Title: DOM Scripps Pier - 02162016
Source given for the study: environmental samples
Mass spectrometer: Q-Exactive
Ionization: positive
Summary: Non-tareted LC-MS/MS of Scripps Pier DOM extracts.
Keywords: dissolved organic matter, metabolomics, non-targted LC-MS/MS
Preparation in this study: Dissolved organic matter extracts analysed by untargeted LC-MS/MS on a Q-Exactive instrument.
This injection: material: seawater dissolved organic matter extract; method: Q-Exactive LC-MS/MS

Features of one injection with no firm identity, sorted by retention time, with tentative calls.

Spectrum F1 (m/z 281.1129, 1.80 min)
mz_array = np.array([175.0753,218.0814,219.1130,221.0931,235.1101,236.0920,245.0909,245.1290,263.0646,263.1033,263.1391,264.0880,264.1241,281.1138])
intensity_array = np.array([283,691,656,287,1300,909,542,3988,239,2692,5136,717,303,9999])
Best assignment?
Mass differences fit H2O to 263.1033, 2 H2O to 245.0909, CH3NO to 236.0920.

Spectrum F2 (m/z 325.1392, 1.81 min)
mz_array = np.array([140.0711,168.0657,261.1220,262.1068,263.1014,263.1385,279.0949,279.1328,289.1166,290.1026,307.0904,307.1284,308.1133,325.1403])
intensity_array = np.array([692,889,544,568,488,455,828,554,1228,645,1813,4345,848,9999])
ion = ["C7H10NO2+","C8H10NO3+","","C14H16NO4+ (CH5NO2 lost)","","C14H19N2O3+ (CH2O3 lost)","","","","C15H16NO5+ (H2O + NH3 lost)","","C15H19N2O5+ (H2O lost)","C15H18NO6+ (NH3 lost)","precursor"]
Which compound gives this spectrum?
C15H21N2O6+; most likely C15H20N2O6 as [M+H]+. No structure assigned. (p = 0.74)

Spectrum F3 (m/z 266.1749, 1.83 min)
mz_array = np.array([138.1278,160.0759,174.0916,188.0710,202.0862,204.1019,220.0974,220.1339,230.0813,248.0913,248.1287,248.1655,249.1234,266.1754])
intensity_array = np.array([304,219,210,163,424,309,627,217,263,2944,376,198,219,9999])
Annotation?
Ion formula probably C15H24NO3+. A better scan would help confirm this.

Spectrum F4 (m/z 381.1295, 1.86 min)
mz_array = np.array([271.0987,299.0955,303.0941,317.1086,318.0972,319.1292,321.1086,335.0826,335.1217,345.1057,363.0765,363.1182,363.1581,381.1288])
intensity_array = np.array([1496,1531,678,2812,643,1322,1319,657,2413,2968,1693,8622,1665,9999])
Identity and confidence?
Mass differences fit H2O to 363.1182, C2H4O2 to 321.1086.

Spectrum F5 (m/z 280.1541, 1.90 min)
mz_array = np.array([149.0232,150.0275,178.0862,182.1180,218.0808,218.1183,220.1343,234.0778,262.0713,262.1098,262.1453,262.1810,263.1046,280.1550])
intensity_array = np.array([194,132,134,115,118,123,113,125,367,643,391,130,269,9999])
ion = ["C8H5O3+","","C10H12NO2+","C10H16NO2+ (C5H6O2 lost)","C12H12NO3+ (C3H10O lost)","C13H16NO2+ (C2H6O2 lost)","C13H18NO2+ (C2H4O2 lost)","","","","C15H20NO3+ (H2O lost)","","","precursor"]
Identity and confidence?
Composition C15H22NO4+; not identified further. (p = 1.00)

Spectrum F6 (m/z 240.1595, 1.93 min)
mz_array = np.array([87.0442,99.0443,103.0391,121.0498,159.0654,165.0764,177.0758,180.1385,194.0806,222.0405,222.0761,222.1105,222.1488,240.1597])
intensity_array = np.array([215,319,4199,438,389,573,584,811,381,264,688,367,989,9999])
ion = ["C4H7O2+","C5H7O2+","C4H7O3+","","","","","C11H18NO+ (C2H4O2 lost)","","","","","C13H20NO2+ (H2O lost)","precursor"]
Annotation?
C13H22NO3+; most likely C13H21NO3 as [M+H]+. No structure assigned. (p = 0.76)

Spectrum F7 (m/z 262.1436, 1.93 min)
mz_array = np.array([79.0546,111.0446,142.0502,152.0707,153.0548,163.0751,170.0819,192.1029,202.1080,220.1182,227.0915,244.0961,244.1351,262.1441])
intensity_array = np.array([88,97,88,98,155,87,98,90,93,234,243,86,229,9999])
ion = ["C6H7+","C6H7O2+","C6H8NO3+","C8H10NO2+","C8H9O3+","C10H11O2+ (C5H9NO lost)","C8H12NO3+ (C7H8 lost)","C11H14NO2+ (C4H6O lost)","","","","","","precursor"]
Which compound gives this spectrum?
Composition C15H20NO3+; not identified further. (p = 0.97)

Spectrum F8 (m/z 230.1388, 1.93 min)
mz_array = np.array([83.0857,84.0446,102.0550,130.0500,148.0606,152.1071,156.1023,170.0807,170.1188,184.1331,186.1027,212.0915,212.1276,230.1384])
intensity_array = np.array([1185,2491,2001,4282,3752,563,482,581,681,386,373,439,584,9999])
ion = ["C6H11+","C4H6NO+","C4H8NO2+","C5H8NO3+","C5H10NO4+ (C6H10 lost)","C9H14NO+ (C2H6O3 lost)","C8H14NO2+ (C3H6O2 lost)","C8H12NO3+ (C3H8O lost)","C9H16NO2+ (C2H4O2 lost)","C10H18NO2+ (CH2O2 lost)","","","C11H18NO3+ (H2O lost)","precursor"]
Identity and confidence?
Likely 2-(cyclohexylamino)pentanedioic acid, O=C(O)CCC(NC1CCCCC1)C(=O)O (C11H19NO4, [M+H]+). Class: Carboxylic acids and derivatives. (p = 0.71).
Structure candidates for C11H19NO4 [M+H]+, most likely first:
- 2-(cyclohexylamino)pentanedioic acid, O=C(O)CCC(NC1CCCCC1)C(=O)O (71%)
- other (29%)
